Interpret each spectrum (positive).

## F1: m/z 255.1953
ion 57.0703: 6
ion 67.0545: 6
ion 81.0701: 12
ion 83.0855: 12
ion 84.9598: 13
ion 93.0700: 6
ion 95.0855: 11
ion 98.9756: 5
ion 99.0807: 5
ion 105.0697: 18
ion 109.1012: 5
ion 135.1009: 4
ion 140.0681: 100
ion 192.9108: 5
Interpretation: Best ion formula, uncertain: C15H27O3+. Some main peaks are unassigned, so the spectrum may be mixed. It comes off at 5.1 min.

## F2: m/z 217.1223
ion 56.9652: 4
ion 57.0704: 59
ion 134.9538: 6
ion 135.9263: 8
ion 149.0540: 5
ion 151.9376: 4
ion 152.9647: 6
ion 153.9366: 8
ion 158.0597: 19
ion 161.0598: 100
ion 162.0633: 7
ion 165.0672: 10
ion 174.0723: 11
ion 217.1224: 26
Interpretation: Best ion formula, uncertain: C14H17O2+. It comes off at 5.1 min.
Assigned peaks: 57.0704 C4H9+ | 161.0598 C10H9O2+ loss of C4H8 | 217.1224 C14H17O2+ (precursor)

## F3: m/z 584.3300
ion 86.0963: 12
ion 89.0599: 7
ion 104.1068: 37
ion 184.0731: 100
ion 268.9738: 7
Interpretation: Fragments with one fitting formula: 104.1068 C5H14NO+, 89.0599 C4H9O2+, 86.0963 C5H12N+. Commonly read as 104.1068 (choline), though other structures fit. It comes off at 5.2 min.

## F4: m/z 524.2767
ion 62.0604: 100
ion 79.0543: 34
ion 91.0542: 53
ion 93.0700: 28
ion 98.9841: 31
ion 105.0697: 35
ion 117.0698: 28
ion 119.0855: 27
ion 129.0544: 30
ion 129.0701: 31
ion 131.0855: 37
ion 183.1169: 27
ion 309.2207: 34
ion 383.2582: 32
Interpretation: Neutral losses: C2H8NO4P to 383.2582. Ranked ion formulas (unconfirmed): C27H43NO7P+ (100% of fragment height). Top candidate: [M+H]+ of C27H42NO7P. Assuming C27H43NO7P+: fragments: 383.2582 C25H35O3+, 309.2207 C22H29O+, 183.1169 C14H15+, 131.0855 C10H11+, 129.0701 C10H9+, 129.0544 C6H9O3+, 119.0855 C9H11+, 117.0698 C9H9+, 105.0697 C8H9+, 98.9841 H4O4P+, 93.0700 C7H9+, 91.0542 C7H7+, 79.0543 C6H7+, 62.0604 C2H8NO+. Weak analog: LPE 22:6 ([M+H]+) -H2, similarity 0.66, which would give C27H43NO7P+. It comes off at 5.2 min.

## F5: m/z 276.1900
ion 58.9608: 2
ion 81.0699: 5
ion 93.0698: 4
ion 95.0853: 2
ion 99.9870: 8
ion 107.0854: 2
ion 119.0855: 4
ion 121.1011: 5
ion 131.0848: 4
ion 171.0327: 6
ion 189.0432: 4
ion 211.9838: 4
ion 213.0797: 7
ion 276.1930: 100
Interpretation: Fragments with one fitting formula: 95.0853 C7H11+, 81.0699 C6H9+. It comes off at 5.2 min.

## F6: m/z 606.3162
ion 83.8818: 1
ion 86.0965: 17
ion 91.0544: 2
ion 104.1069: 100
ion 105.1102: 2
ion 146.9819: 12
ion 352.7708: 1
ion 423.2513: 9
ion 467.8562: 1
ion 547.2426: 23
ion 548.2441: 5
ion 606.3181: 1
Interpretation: Tentatively the lipid LPC 22:6;O (C30H50NO8P, [M+Na]+). It comes off at 5.2 min.
Assigned peaks: 86.0965 C5H12N+ | 104.1069 C5H14NO+ | 146.9819 C2H5NaO4P+ | 547.2426 C27H41NaO8P+ loss of C3H9N | 606.3181 C30H50NNaO8P+ (precursor)

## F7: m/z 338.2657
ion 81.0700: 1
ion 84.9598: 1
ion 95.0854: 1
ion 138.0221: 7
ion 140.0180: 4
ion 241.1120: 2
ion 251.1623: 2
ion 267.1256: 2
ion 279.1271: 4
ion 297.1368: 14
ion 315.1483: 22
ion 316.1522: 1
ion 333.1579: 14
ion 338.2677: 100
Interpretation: Best ion formula, uncertain: C18H37NNaO3+. Another ion of the same compound would help confirm this. It comes off at 5.2 min.

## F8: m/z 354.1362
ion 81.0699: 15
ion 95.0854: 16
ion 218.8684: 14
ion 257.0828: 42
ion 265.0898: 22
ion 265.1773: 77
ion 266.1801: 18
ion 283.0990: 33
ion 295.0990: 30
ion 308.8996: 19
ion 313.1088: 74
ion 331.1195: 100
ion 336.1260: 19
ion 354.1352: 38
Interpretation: Neutral losses: H2O to 336.1260. Fragments with one fitting formula: 95.0854 C7H11+, 81.0699 C6H9+. It comes off at 5.3 min.

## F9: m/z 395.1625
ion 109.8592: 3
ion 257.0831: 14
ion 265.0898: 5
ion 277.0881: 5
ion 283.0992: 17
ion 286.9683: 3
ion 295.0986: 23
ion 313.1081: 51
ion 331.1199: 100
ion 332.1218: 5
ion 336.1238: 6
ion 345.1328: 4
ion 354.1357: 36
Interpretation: Ranked ion formulas (unconfirmed): C21H24N4O2P+ (80% of fragment height). It comes off at 5.3 min.

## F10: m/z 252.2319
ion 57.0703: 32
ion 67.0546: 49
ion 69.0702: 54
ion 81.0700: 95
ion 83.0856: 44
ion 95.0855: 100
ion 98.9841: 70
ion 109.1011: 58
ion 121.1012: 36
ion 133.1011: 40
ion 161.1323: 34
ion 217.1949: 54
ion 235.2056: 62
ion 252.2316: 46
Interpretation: Tentatively the lipid FA 16:2 amide (C16H29NO, [M+H]+). It comes off at 5.3 min.
Assigned peaks: 57.0703 C4H9+ | 67.0546 C5H7+ | 69.0702 C5H9+ | 81.0700 C6H9+ | 83.0856 C6H11+ | 95.0855 C7H11+ | 109.1011 C8H13+ | 121.1012 C9H13+ | 133.1011 C10H13+ | 217.1949 C16H25+ loss of H2O + NH3 | 235.2056 C16H27O+ loss of NH3 | 252.2316 C16H30NO+ (precursor)

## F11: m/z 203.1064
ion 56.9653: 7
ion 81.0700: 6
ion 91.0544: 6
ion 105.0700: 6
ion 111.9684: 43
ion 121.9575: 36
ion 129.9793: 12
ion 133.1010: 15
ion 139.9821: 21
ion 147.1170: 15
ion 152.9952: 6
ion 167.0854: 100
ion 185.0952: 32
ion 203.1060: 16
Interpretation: Best ion formula, uncertain: C13H15O2+. A better scan would help confirm this. It comes off at 5.3 min.
Assigned peaks: 81.0700 C6H9+ | 91.0544 C7H7+ | 105.0700 C8H9+ loss of C5H6O2 | 133.1010 C10H13+ loss of C3H2O2 | 147.1170 C11H15+ loss of C2O2 | 167.0854 C13H11+ loss of 2 H2O | 185.0952 C13H13O+ loss of H2O | 203.1060 C13H15O2+ (precursor)

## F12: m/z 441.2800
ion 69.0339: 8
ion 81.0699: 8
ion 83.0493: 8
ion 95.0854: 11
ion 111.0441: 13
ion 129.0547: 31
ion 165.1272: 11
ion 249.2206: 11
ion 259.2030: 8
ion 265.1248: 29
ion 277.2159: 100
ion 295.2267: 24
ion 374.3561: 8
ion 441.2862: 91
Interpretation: Fragments with one fitting formula: 165.1272 C11H17O+, 129.0547 C6H9O3+, 111.0441 C6H7O2+, 95.0854 C7H11+, 83.0493 C5H7O+, 81.0699 C6H9+, 69.0339 C4H5O+. It comes off at 5.4 min.

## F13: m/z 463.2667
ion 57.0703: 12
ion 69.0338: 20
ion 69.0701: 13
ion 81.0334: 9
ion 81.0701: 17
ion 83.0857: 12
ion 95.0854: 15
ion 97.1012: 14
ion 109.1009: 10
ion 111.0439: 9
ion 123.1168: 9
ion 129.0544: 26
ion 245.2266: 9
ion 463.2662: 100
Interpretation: Best ion formula, uncertain: C26H39O7+. A better scan would help confirm this. It comes off at 5.4 min.
Assigned peaks: 57.0703 C4H9+ | 69.0338 C4H5O+ | 69.0701 C5H9+ | 81.0334 C5H5O+ | 81.0701 C6H9+ | 83.0857 C6H11+ | 95.0854 C7H11+ | 97.1012 C7H13+ | 109.1009 C8H13+ | 111.0439 C6H7O2+ | 123.1168 C9H15+ | 129.0544 C6H9O3+ | 245.2266 C18H29+ | 463.2662 C26H39O7+ (precursor)

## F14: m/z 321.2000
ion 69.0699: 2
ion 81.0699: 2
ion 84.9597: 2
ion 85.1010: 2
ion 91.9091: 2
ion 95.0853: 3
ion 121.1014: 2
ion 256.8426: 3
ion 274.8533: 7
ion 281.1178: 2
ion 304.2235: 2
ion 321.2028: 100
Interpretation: Fragments with one fitting formula: 121.1014 C9H13+, 95.0853 C7H11+, 85.1010 C6H13+, 81.0699 C6H9+, 69.0699 C5H9+. It comes off at 5.4 min.

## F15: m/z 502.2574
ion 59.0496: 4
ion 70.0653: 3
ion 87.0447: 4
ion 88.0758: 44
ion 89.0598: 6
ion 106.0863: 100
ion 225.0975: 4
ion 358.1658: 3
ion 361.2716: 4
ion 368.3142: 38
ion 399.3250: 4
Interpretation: Fragments with one fitting formula: 106.0863 C4H12NO2+, 89.0598 C4H9O2+, 88.0758 C4H10NO+. It comes off at 5.4 min.

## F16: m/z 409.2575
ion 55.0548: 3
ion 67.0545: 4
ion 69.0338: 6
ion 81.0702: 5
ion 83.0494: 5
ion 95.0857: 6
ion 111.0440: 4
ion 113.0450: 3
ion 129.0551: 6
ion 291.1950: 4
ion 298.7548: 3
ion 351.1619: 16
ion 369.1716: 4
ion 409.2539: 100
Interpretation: Fragments with one fitting formula: 129.0551 C6H9O3+, 111.0440 C6H7O2+, 95.0857 C7H11+, 83.0494 C5H7O+, 81.0702 C6H9+, 69.0338 C4H5O+, 67.0545 C5H7+, 55.0548 C4H7+. It comes off at 5.4 min.

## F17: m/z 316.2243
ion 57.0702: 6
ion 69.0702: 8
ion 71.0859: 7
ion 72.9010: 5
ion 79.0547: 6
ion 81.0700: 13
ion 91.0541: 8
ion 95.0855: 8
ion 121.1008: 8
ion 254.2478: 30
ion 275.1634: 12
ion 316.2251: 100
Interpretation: Fragments with one fitting formula: 121.1008 C9H13+, 95.0855 C7H11+, 91.0541 C7H7+, 81.0700 C6H9+, 79.0547 C6H7+, 71.0859 C5H11+, 69.0702 C5H9+, 57.0702 C4H9+. Commonly read as 91.0541 (benzyl or tropylium), though other structures fit. It comes off at 5.5 min.

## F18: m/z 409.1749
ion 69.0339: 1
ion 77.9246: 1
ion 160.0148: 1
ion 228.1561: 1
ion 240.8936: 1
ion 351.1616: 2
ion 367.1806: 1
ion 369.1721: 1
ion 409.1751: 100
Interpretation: Best ion formula, uncertain: C21H26N2NaO5+. Another ion of the same compound would help confirm this. It comes off at 5.5 min.

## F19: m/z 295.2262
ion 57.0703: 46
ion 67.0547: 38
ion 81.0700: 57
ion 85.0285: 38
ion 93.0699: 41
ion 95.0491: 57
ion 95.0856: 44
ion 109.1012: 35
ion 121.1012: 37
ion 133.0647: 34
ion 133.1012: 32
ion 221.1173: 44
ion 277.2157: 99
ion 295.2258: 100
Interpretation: Likely the lipid FA 18:3;O (C18H30O3, [M+H]+). It comes off at 5.5 min.
Assigned peaks: 57.0703 C4H9+ | 67.0547 C5H7+ | 81.0700 C6H9+ | 85.0285 C4H5O2+ | 93.0699 C7H9+ | 95.0491 C6H7O+ | 95.0856 C7H11+ | 109.1012 C8H13+ | 121.1012 C9H13+ | 133.0647 C9H9O+ | 133.1012 C10H13+ | 277.2157 C18H29O2+ loss of H2O | 295.2258 C18H31O3+ (precursor)

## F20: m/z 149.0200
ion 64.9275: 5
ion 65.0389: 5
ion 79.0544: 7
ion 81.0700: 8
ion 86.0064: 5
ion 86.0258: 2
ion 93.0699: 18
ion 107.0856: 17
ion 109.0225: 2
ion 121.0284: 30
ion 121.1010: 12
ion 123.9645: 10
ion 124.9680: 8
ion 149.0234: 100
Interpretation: Fragments with one fitting formula: 65.0389 C5H5+. It comes off at 5.5 min.

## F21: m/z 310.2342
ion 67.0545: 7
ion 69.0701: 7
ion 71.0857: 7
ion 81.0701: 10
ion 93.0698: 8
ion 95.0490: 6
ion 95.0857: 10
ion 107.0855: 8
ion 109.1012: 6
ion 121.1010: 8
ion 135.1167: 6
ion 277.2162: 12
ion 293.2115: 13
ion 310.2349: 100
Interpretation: Fragments with one fitting formula: 109.1012 C8H13+, 107.0855 C8H11+, 95.0857 C7H11+, 95.0490 C6H7O+, 93.0698 C7H9+, 81.0701 C6H9+, 71.0857 C5H11+, 69.0701 C5H9+, 67.0545 C5H7+. It comes off at 5.5 min.

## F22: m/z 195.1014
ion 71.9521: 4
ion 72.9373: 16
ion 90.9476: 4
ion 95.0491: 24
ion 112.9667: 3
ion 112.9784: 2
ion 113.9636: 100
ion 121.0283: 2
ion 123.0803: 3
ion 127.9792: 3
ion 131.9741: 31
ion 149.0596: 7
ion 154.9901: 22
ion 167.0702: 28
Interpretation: C11H15O3+; most likely C11H14O3 as [M+H]+. No structure assigned. Some main peaks are unassigned, so the spectrum may be mixed. It comes off at 5.6 min.

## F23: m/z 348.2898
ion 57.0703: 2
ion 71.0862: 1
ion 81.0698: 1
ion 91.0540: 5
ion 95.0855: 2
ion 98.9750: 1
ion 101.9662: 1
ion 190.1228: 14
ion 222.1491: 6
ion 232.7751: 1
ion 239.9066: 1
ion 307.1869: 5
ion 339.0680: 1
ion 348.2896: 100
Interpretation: Best ion formula, uncertain: C22H38NO2+. It comes off at 5.6 min.
Assigned peaks: 57.0703 C4H9+ | 71.0862 C5H11+ | 81.0698 C6H9+ | 91.0540 C7H7+ | 95.0855 C7H11+ | 190.1228 C12H16NO+ | 222.1491 C13H20NO2+ | 348.2896 C22H38NO2+ (precursor)

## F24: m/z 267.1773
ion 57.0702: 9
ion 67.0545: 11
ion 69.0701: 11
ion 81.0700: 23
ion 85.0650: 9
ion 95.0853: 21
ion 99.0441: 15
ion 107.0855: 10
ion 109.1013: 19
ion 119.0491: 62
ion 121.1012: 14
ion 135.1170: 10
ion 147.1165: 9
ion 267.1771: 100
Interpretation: Fragments with one fitting formula: 147.1165 C11H15+, 135.1170 C10H15+, 121.1012 C9H13+, 109.1013 C8H13+, 107.0855 C8H11+, 95.0853 C7H11+, 85.0650 C5H9O+, 81.0700 C6H9+, 69.0701 C5H9+, 67.0545 C5H7+, 57.0702 C4H9+. Ranked ion formulas (unconfirmed): C16H27OS+ (87% of fragment height). It comes off at 5.6 min.

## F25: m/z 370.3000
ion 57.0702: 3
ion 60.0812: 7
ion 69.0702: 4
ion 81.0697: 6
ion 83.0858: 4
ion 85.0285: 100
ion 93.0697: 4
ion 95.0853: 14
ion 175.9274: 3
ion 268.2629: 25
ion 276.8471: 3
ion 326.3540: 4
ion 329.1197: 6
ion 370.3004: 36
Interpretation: Fragments with one fitting formula: 95.0853 C7H11+, 85.0285 C4H5O2+, 81.0697 C6H9+, 60.0812 C3H10N+. Commonly read as 85.0285 (the acylcarnitine marker), though other structures fit. It comes off at 5.7 min.

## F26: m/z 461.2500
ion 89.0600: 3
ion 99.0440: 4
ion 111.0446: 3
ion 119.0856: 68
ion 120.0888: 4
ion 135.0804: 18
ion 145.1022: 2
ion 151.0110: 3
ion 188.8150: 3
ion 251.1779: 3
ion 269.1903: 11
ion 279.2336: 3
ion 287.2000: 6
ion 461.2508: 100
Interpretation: Fragments with one fitting formula: 135.0804 C9H11O+, 119.0856 C9H11+, 99.0440 C5H7O2+. It comes off at 5.7 min.

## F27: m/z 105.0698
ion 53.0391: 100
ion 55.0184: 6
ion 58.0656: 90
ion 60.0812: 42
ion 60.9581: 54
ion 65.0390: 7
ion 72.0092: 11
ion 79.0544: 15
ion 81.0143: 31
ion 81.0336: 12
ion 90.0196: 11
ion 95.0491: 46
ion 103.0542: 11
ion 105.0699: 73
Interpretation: Best ion formula, uncertain: C8H9+. It comes off at 5.7 min.

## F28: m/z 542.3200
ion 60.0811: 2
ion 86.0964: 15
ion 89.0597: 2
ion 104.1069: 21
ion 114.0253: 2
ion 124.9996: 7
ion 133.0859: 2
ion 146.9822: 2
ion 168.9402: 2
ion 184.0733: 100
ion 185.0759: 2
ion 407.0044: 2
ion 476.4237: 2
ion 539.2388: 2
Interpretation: Ranked ion formulas (unconfirmed): C26H50NNaO7P+ (79% of fragment height). Top candidate: [M+Na]+ of C26H50NO7P. Assuming C26H50NNaO7P+: fragments: 104.1069 C5H14NO+, 86.0964 C5H12N+. It comes off at 5.7 min.

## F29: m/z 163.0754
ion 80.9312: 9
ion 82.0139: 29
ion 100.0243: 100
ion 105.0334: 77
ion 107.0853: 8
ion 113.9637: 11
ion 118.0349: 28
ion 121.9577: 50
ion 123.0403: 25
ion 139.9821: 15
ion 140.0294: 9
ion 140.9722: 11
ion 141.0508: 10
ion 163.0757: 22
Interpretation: Composition C10H11O2+; not identified further. Some main peaks are unassigned, so the spectrum may be mixed. It comes off at 5.7 min.

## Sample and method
Organism: Mus musculus
Mass spectrometer: Q Exactive
Preparation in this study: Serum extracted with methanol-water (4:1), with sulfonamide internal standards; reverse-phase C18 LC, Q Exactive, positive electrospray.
Material: serum
Extract: methanol-water (4:1)
Strain: C57BL/6N
Treatment: sleep deprivation
Method: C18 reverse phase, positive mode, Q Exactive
Dataset: ONR Primary - plasma
Repository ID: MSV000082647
